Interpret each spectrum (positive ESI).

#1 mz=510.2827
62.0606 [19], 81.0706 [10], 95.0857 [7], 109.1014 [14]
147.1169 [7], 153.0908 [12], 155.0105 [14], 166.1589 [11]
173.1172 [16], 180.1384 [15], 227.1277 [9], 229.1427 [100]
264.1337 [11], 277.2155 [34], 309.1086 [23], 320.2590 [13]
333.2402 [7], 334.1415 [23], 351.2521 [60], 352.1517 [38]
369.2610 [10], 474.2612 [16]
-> Losses from the precursor: 2 H2O to 474.2612. Low-mass fragments fit 166.1589 C11H20N+, 147.1169 C11H15+, 109.1014 C8H13+, 95.0857 C7H11+, 81.0706 C6H9+, 62.0606 C2H8NO+. Formula candidates: C28H41NNaO6+ 0.13. Observed at 368 s.

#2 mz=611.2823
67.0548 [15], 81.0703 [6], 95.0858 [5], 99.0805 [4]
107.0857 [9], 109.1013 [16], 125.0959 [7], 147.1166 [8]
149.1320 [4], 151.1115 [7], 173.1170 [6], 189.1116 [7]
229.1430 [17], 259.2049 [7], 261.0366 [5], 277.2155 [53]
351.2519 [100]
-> A weak lead: LPI 18:3;O, C27H47O13P, [M+H]+. Observed at 368 s.
Peak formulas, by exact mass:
- 351.2519 C21H35O4+
- 277.2155 C18H29O2+
- 261.0366 C6H14O9P+
- 259.2049 C18H27O+
- 229.1430 C12H21O4+
- 189.1116 C9H17O4+
- 173.1170 C9H17O3+
- 151.1115 C10H15O+
- 149.1320 C11H17+
- 147.1166 C11H15+
- 125.0959 C8H13O+
- 109.1013 C8H13+
- 107.0857 C8H11+
- 99.0805 C6H11O+
- 95.0858 C7H11+
- 81.0703 C6H9+
- 67.0548 C5H7+

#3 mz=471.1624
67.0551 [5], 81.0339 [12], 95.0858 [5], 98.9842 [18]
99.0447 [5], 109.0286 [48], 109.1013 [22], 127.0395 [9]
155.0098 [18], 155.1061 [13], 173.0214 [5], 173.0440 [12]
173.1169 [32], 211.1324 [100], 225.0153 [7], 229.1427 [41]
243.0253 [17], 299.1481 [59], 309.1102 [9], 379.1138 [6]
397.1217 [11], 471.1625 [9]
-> Ion formula probably C25H27O9+. This scan alone may not settle the call. Observed at 369 s.
Peak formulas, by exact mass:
- 471.1625 C25H27O9+ (precursor)
- 211.1324 C12H19O3+
- 173.1169 C9H17O3+
- 173.0440 C7H9O5+
- 155.1061 C9H15O2+
- 127.0395 C6H7O3+
- 109.1013 C8H13+
- 109.0286 C6H5O2+
- 99.0447 C5H7O2+
- 95.0858 C7H11+
- 81.0339 C5H5O+
- 67.0551 C5H7+

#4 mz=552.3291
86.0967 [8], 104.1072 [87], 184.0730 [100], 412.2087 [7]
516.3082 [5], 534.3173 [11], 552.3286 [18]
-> A weak lead: LPC 18:2;O2, C26H50NO9P, [M+H]+. Observed at 370 s.
Peak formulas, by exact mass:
- 552.3286 C26H51NO9P+ (precursor)
- 534.3173 C26H49NO8P+ (H2O lost)
- 516.3082 C26H47NO7P+ (2 H2O lost)
- 412.2087 C17H35NO8P+
- 184.0730 C5H15NO4P+
- 104.1072 C5H14NO+
- 86.0967 C5H12N+

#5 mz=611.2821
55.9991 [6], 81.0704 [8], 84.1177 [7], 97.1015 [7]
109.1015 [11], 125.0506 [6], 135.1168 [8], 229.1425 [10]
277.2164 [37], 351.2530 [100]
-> A weak lead: LPI 18:3;O, C27H47O13P, [M+H]+. This scan alone may not settle the call. Observed at 371 s.
Peak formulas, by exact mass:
- 351.2530 C21H35O4+
- 277.2164 C18H29O2+
- 229.1425 C12H21O4+
- 135.1168 C10H15+
- 109.1015 C8H13+
- 97.1015 C7H13+
- 81.0704 C6H9+

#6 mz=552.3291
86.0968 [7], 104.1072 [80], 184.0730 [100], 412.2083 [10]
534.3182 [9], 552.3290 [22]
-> A weak lead: LPC 18:2;O2, C26H50NO9P, [M+H]+. Observed at 371 s.
Peak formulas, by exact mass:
- 552.3290 C26H51NO9P+ (precursor)
- 534.3182 C26H49NO8P+ (H2O lost)
- 412.2083 C17H35NO8P+
- 184.0730 C5H15NO4P+
- 104.1072 C5H14NO+
- 86.0968 C5H12N+

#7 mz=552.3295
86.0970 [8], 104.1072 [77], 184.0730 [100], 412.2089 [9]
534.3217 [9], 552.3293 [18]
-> A weak lead: LPC 18:2;O2, C26H50NO9P, [M+H]+. Observed at 372 s.
Peak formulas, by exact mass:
- 552.3293 C26H51NO9P+ (precursor)
- 534.3217 C26H49NO8P+ (H2O lost)
- 412.2089 C17H35NO8P+
- 184.0730 C5H15NO4P+
- 104.1072 C5H14NO+
- 86.0970 C5H12N+

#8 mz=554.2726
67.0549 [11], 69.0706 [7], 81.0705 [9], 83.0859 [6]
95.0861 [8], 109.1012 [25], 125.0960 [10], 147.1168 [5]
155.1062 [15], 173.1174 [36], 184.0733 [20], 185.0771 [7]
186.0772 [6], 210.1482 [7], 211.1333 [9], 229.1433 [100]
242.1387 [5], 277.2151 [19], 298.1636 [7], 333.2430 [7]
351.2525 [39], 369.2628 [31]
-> Low-mass fragments fit 147.1168 C11H15+, 109.1012 C8H13+, 95.0861 C7H11+, 83.0859 C6H11+, 81.0705 C6H9+, 69.0706 C5H9+, 67.0549 C5H7+. Formula candidates: C29H41NNaO8+ 0.09. Observed at 374 s.

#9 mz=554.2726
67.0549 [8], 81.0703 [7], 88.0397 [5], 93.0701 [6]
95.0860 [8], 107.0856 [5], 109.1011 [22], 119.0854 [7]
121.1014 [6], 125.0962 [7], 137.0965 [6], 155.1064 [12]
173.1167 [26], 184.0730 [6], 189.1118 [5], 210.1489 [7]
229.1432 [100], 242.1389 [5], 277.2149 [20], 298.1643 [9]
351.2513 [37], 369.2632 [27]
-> Low-mass fragments fit 137.0965 C9H13O+, 125.0962 C8H13O+, 121.1014 C9H13+, 119.0854 C9H11+, 109.1011 C8H13+, 107.0856 C8H11+, 95.0860 C7H11+, 93.0701 C7H9+, 88.0397 C3H6NO2+, 81.0703 C6H9+, 67.0549 C5H7+. Formula candidates: C29H41NNaO8+ 0.20. Observed at 375 s.

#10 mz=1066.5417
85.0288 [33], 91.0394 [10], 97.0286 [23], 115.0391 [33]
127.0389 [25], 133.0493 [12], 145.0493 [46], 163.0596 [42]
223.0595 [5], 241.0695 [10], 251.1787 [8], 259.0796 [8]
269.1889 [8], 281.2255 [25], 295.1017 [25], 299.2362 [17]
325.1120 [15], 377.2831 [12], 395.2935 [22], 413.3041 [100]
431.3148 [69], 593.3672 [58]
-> Tentatively Terrestrosin D, CC1CCC2(OC1)OC1CC3C4CCC5CC(OC6OC(CO)C(OC7OC(CO)C(O)C(OC8OCC(O)C(O)C8O)C7OC7OC(CO)C(O)C(O)C7O)C(O)C6O)CCC5(C)C4CC(=O)C3(C)C1C2C or a related isomer (C50H80O23, [M+NH4]+). Class: Steroids and steroid derivatives. Observed at 378 s.
Peak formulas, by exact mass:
- 593.3672 C33H53O9+
- 431.3148 C27H43O4+
- 413.3041 C27H41O3+
- 395.2935 C27H39O2+
- 377.2831 C27H37O+
- 325.1120 C12H21O10+
- 299.2362 C21H31O+
- 295.1017 C11H19O9+
- 281.2255 C21H29+
- 269.1889 C19H25O+
- 251.1787 C19H23+
- 223.0595 C11H11O5+
- 163.0596 C6H11O5+
- 145.0493 C6H9O4+
- 133.0493 C5H9O4+
- 127.0389 C6H7O3+
- 115.0391 C5H7O3+
- 97.0286 C5H5O2+
- 91.0394 C3H7O3+
- 85.0288 C4H5O2+

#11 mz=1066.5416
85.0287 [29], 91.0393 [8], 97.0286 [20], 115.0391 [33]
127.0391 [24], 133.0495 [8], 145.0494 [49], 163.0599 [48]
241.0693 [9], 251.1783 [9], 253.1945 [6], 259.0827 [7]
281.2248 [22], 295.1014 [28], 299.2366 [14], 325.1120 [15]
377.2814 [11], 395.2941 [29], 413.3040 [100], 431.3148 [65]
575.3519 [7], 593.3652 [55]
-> Tentatively Terrestrosin D, CC1CCC2(OC1)OC1CC3C4CCC5CC(OC6OC(CO)C(OC7OC(CO)C(O)C(OC8OCC(O)C(O)C8O)C7OC7OC(CO)C(O)C(O)C7O)C(O)C6O)CCC5(C)C4CC(=O)C3(C)C1C2C or a related isomer (C50H80O23, [M+NH4]+). Observed at 379 s.
Peak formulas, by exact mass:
- 431.3148 C27H43O4+
- 413.3040 C27H41O3+
- 395.2941 C27H39O2+
- 325.1120 C12H21O10+
- 299.2366 C21H31O+
- 295.1014 C11H19O9+
- 259.0827 C11H15O7+
- 253.1945 C19H25+
- 163.0599 C6H11O5+
- 145.0494 C6H9O4+
- 133.0495 C5H9O4+
- 127.0391 C6H7O3+
- 115.0391 C5H7O3+
- 97.0286 C5H5O2+
- 91.0393 C3H7O3+
- 85.0287 C4H5O2+

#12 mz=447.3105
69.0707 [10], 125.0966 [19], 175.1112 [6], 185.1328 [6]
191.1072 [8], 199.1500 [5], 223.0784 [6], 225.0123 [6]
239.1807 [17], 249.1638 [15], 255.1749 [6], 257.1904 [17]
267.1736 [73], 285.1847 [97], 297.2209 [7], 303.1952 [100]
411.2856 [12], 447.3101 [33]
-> Ion C27H43O5+, likely [M+H]+ of C27H42O5; structure open. Observed at 380 s.
Peak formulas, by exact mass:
- 447.3101 C27H43O5+ (precursor)
- 303.1952 C19H27O3+
- 297.2209 C21H29O+
- 285.1847 C19H25O2+
- 257.1904 C18H25O+
- 255.1749 C18H23O+
- 239.1807 C18H23+
- 191.1072 C12H15O2+
- 185.1328 C14H17+
- 175.1112 C12H15O+
- 125.0966 C8H13O+
- 69.0707 C5H9+

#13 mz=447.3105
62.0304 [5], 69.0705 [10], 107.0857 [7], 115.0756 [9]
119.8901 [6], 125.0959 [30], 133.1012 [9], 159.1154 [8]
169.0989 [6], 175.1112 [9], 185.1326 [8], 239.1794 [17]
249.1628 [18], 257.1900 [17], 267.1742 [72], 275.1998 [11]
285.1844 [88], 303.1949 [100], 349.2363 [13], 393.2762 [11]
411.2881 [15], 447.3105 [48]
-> Ion C27H43O5+, likely [M+H]+ of C27H42O5; structure open. Observed at 380 s.
Peak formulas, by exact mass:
- 447.3105 C27H43O5+ (precursor)
- 411.2881 C27H39O3+ (2 H2O lost)
- 349.2363 C21H33O4+ (C6H10O lost)
- 303.1949 C19H27O3+
- 285.1844 C19H25O2+
- 275.1998 C18H27O2+
- 257.1900 C18H25O+
- 239.1794 C18H23+
- 185.1326 C14H17+
- 175.1112 C12H15O+
- 133.1012 C10H13+
- 125.0959 C8H13O+
- 115.0756 C6H11O2+
- 107.0857 C8H11+
- 69.0705 C5H9+

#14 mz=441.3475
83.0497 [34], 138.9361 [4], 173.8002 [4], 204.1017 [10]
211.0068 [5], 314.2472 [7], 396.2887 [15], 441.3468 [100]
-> Ion C28H45N2O2+, likely [M+H]+ of C28H44N2O2; structure open. Class: Steroids and steroid derivatives. Observed at 382 s.
Ranked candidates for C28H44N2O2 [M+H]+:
- Pachysamine M, CC(C)=CC(=O)NC1=CCC2(C)C(CCC3C2CCC2(C)C3CCC2C(C)N(C)C)C1=O, p=17%
- CC=C(C)C(=O)NC1=CCC2(C)C(CCC3C2CCC2(C)C3CCC2C(C)N(C)C)C1=O, p=16%
- other, p=67%
Peak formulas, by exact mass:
- 441.3468 C28H45N2O2+ (precursor)
- 396.2887 C26H38NO2+ (C2H7N lost)
- 314.2472 C21H32NO+
- 204.1017 C12H14NO2+
- 83.0497 C5H7O+

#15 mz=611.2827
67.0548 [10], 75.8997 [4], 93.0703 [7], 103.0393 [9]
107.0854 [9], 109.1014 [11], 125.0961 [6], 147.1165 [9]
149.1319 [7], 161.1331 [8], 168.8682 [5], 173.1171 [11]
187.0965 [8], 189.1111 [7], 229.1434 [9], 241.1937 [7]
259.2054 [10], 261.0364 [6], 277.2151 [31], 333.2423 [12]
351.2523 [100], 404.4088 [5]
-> A weak lead: LPI 18:3;O, C27H47O13P, [M+H]+. Observed at 383 s.
Peak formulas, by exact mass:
- 351.2523 C21H35O4+
- 333.2423 C21H33O3+
- 277.2151 C18H29O2+
- 261.0364 C6H14O9P+
- 259.2054 C18H27O+
- 229.1434 C12H21O4+
- 187.0965 C9H15O4+
- 173.1171 C9H17O3+
- 161.1331 C12H17+
- 149.1319 C11H17+
- 147.1165 C11H15+
- 125.0961 C8H13O+
- 109.1014 C8H13+
- 107.0854 C8H11+
- 103.0393 C4H7O3+
- 93.0703 C7H9+
- 67.0548 C5H7+

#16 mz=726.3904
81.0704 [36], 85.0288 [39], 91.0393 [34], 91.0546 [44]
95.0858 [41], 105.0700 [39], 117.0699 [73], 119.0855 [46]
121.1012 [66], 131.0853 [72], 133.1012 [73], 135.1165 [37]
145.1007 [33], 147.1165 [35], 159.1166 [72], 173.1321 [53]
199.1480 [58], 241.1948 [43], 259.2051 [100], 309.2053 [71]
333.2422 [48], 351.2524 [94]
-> Formula candidates: C33H60NO16+ 0.81. Top candidate: [M+NH4]+ of C33H56O16. Assuming C33H60NO16+: fragment formulas: 351.2524 C21H35O4+, 333.2422 C21H33O3+, 309.2053 C18H29O4+, 259.2051 C18H27O+, 241.1948 C18H25+, 199.1480 C15H19+, 173.1321 C13H17+, 159.1166 C12H15+, 147.1165 C11H15+, 145.1007 C11H13+, 135.1165 C10H15+, 133.1012 C10H13+, 131.0853 C10H11+, 121.1012 C9H13+, 119.0855 C9H11+, 117.0699 C9H9+, 105.0700 C8H9+, 95.0858 C7H11+, 91.0546 C7H7+, 91.0393 C3H7O3+, 85.0288 C4H5O2+, 81.0704 C6H9+. Observed at 383 s.

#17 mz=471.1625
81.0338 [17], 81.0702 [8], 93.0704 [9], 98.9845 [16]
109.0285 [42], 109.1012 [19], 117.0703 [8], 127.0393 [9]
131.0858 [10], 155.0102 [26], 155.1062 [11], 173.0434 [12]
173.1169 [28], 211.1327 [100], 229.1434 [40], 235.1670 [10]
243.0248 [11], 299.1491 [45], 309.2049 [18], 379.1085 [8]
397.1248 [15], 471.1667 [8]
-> Low-mass fragments fit 131.0858 C10H11+, 127.0393 C6H7O3+, 117.0703 C9H9+, 109.1012 C8H13+, 93.0704 C7H9+, 81.0702 C6H9+, 81.0338 C5H5O+. Observed at 383 s.

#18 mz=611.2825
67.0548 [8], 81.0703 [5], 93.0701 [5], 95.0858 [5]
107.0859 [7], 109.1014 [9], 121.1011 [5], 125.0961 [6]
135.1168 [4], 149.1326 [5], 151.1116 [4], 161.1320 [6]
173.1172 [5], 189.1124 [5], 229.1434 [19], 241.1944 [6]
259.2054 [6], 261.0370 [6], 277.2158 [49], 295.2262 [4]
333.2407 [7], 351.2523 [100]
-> A weak lead: LPI 18:3;O, C27H47O13P, [M+H]+. Observed at 384 s.
Peak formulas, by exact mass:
- 351.2523 C21H35O4+
- 295.2262 C18H31O3+
- 277.2158 C18H29O2+
- 261.0370 C6H14O9P+
- 259.2054 C18H27O+
- 241.1944 C18H25+
- 229.1434 C12H21O4+
- 189.1124 C9H17O4+
- 173.1172 C9H17O3+
- 161.1320 C12H17+
- 151.1116 C10H15O+
- 149.1326 C11H17+
- 135.1168 C10H15+
- 125.0961 C8H13O+
- 121.1011 C9H13+
- 109.1014 C8H13+
- 107.0859 C8H11+
- 95.0858 C7H11+
- 93.0701 C7H9+
- 81.0703 C6H9+
- 67.0548 C5H7+

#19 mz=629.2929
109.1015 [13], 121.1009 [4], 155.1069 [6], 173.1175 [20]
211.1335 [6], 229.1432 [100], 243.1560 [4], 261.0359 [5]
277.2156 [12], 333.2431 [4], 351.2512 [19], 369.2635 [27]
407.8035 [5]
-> Ion formula probably C27H50O14P+. This ion alone may not settle the call. Observed at 384 s.
Peak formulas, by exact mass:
- 369.2635 C21H37O5+
- 333.2431 C21H33O3+
- 277.2156 C18H29O2+
- 261.0359 C6H14O9P+
- 229.1432 C12H21O4+
- 211.1335 C12H19O3+
- 173.1175 C9H17O3+
- 155.1069 C9H15O2+
- 121.1009 C9H13+
- 109.1015 C8H13+

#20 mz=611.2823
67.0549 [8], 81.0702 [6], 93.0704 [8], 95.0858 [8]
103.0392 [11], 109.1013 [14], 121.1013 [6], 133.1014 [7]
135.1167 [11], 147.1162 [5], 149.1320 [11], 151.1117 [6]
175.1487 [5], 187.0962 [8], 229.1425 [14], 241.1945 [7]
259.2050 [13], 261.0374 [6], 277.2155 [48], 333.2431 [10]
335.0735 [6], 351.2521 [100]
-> A weak lead: LPI 18:3;O, C27H47O13P, [M+H]+. Observed at 385 s.
Peak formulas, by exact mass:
- 351.2521 C21H35O4+
- 335.0735 C9H20O11P+
- 333.2431 C21H33O3+
- 277.2155 C18H29O2+
- 261.0374 C6H14O9P+
- 259.2050 C18H27O+
- 241.1945 C18H25+
- 229.1425 C12H21O4+
- 187.0962 C9H15O4+
- 175.1487 C13H19+
- 151.1117 C10H15O+
- 149.1320 C11H17+
- 147.1162 C11H15+
- 135.1167 C10H15+
- 133.1014 C10H13+
- 121.1013 C9H13+
- 109.1013 C8H13+
- 103.0392 C4H7O3+
- 95.0858 C7H11+
- 93.0704 C7H9+
- 81.0702 C6H9+
- 67.0549 C5H7+

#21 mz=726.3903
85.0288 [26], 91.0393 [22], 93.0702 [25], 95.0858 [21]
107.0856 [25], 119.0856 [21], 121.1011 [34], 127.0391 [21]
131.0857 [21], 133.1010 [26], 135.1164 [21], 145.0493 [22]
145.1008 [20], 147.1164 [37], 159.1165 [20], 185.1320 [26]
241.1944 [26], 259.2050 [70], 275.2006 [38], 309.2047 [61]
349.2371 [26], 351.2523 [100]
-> Ion formula probably C33H60NO16+. This ion alone may not settle the call. Observed at 385 s.
Peak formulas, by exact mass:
- 351.2523 C21H35O4+
- 349.2371 C21H33O4+
- 309.2047 C18H29O4+
- 275.2006 C18H27O2+
- 259.2050 C18H27O+
- 241.1944 C18H25+
- 185.1320 C14H17+
- 159.1165 C12H15+
- 147.1164 C11H15+
- 145.1008 C11H13+
- 145.0493 C6H9O4+
- 135.1164 C10H15+
- 133.1010 C10H13+
- 131.0857 C10H11+
- 127.0391 C6H7O3+
- 121.1011 C9H13+
- 119.0856 C9H11+
- 107.0856 C8H11+
- 95.0858 C7H11+
- 93.0702 C7H9+
- 91.0393 C3H7O3+
- 85.0288 C4H5O2+

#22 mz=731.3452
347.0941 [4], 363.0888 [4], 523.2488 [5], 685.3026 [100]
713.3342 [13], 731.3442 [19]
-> Losses from the precursor: H2O to 713.3342, C2H6O to 685.3026. Observed at 385 s.

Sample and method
Organism: Clivia miniata
MS platform: Orbitrap Fusion
Sample: setting: botanical garden, adult live plants; material: stem
Dataset: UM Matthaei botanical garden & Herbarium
Tags: Plant peptides
Repository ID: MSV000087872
